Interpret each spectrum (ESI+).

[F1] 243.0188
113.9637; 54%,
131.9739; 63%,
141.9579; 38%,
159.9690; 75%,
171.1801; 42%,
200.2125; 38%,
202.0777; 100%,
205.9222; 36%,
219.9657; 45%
Reads as inorganic or metal-containing ion. (p = 0.65). RT = 13.8 min CE 25.

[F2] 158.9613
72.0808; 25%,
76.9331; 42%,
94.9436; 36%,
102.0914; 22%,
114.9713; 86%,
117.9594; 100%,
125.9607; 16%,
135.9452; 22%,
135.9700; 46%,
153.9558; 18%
Reads as inorganic or metal-containing ion. (p = 0.80). RT = 13.9 min CE 25.

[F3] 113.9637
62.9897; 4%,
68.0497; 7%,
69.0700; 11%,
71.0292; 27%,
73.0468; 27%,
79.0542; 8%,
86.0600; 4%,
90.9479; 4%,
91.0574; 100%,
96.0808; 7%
Formula: undetermined. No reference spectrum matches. RT = 13.9 min CE 25.

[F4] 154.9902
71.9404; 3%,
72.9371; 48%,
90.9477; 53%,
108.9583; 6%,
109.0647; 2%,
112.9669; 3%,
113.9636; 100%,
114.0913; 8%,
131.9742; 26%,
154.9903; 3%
Reads as inorganic or metal-containing ion. (p = 0.80). RT = 13.9 min CE 25.

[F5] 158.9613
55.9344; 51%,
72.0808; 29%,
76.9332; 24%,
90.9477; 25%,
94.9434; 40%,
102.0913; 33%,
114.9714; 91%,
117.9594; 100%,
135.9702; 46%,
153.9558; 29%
Reads as inorganic or metal-containing ion. (p = 0.80). RT = 13.6 min CE 25.

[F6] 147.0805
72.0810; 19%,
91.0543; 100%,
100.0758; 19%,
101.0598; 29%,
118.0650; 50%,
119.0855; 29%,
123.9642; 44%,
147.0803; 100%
Ion formula C10H11O+; adduct and structure open. The spectrum may be mixed. RT = 13.6 min CE 25.

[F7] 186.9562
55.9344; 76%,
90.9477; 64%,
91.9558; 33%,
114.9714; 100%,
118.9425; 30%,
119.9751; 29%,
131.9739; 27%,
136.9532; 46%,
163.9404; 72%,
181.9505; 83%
Reads as inorganic or metal-containing ion. (p = 0.80). RT = 13.6 min CE 25.

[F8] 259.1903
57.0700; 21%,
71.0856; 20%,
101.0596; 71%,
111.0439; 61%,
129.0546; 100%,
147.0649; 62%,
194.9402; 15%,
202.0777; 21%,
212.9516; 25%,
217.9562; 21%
Fragments with one fitting formula: 129.0546 C6H9O3+, 101.0596 C5H9O2+, 71.0856 C5H11+, 57.0700 C4H9+. Formula: undetermined. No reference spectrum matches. RT = 13.6 min CE 25.

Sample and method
Species: Homo sapiens
MS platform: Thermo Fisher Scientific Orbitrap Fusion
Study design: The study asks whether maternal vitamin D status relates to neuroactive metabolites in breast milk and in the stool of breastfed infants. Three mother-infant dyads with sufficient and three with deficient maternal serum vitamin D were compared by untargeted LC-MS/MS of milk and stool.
Clinical group: maternal vitamin D deficient (25-D <20 ng/mL)
Material: infant stool
Extract: methanol
Run details: sample source: Infant Stool MS Ionization; vitamin d status: Low
Data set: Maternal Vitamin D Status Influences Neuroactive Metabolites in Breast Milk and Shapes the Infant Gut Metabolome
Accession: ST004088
